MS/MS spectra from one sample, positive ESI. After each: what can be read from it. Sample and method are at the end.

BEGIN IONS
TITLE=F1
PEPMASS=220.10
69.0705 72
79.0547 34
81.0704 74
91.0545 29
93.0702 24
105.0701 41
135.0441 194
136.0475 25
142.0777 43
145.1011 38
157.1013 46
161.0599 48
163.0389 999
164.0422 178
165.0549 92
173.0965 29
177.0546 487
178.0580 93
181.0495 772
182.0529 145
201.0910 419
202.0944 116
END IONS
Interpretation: Small ions: 81.0704 C6H9+, 69.0705 C5H9+. It comes off at 5.8 min.

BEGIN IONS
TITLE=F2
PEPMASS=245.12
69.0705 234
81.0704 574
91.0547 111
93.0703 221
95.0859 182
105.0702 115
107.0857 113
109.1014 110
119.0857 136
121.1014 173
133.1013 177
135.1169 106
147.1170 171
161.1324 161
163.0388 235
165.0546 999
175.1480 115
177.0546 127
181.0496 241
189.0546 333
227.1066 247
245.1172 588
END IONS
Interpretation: Small ions: 135.1169 C10H15+, 109.1014 C8H13+, 107.0857 C8H11+, 95.0859 C7H11+, 93.0703 C7H9+, 81.0704 C6H9+, 69.0705 C5H9+. It comes off at 5.9 min.

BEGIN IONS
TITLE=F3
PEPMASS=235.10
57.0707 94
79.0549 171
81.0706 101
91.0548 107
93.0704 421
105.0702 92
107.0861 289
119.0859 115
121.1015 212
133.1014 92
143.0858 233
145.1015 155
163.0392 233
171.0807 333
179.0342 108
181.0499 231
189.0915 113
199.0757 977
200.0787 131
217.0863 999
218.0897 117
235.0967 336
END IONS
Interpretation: Small ions: 145.1015 C11H13+, 143.0858 C11H11+, 133.1014 C10H13+, 119.0859 C9H11+, 107.0861 C8H11+, 105.0702 C8H9+, 93.0704 C7H9+, 91.0548 C7H7+, 81.0706 C6H9+, 79.0549 C6H7+. It comes off at 5.9 min.

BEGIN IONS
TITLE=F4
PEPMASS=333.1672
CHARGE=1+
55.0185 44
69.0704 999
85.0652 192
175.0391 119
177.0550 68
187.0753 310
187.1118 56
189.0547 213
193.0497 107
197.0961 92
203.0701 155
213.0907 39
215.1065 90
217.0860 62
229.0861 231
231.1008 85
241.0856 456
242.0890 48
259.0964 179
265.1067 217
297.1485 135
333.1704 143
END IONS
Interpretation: Small ions: 85.0652 C5H9O+, 69.0704 C5H9+. It comes off at 5.9 min.

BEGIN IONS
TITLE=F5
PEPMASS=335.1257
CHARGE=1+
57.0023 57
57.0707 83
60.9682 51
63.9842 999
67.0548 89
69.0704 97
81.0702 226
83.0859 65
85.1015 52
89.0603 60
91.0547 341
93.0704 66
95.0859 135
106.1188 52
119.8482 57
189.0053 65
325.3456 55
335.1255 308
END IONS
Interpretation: Small ions: 95.0859 C7H11+, 93.0704 C7H9+, 91.0547 C7H7+, 89.0603 C4H9O2+, 85.1015 C6H13+, 83.0859 C6H11+, 81.0702 C6H9+, 69.0704 C5H9+, 67.0548 C5H7+. Commonly read as 91.0547 (benzyl or tropylium), though other structures fit. It comes off at 6.0 min.

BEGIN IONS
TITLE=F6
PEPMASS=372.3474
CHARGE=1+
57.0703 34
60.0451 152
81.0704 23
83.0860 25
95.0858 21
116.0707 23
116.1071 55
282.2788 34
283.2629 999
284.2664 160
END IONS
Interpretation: Small ions: 116.1071 C6H14NO+, 60.0451 C2H6NO+. It comes off at 6.1 min.

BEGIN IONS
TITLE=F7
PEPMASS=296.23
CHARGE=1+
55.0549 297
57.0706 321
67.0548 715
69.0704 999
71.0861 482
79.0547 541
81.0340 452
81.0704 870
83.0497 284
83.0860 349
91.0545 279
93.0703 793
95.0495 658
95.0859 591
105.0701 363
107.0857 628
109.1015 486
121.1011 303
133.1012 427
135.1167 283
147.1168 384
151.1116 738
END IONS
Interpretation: A weak lead: FA 18:3;O, C18H30O3, [M+H]+. What was isolated is the M+1 isotope of that ion. It comes off at 6.1 min.

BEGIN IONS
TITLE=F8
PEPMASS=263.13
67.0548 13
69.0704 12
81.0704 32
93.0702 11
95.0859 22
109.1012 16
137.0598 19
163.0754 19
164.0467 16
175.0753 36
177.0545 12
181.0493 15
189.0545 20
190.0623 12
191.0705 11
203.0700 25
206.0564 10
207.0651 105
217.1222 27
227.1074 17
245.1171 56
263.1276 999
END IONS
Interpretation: Small ions: 109.1012 C8H13+, 95.0859 C7H11+, 93.0702 C7H9+, 81.0704 C6H9+, 69.0704 C5H9+, 67.0548 C5H7+. It comes off at 6.1 min.

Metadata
Source: Euphorbiaceae
Mass spectrometer: Q-Exactive Plus
Preparation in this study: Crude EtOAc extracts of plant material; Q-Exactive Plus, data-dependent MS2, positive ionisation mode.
Material: plant crude extract
Setting: New Caledonia
Extract: ethyl acetate
Method: Q-Exactive Plus, ddMS2, positive mode
Study: New Caledonian Euphorbiaceae part1
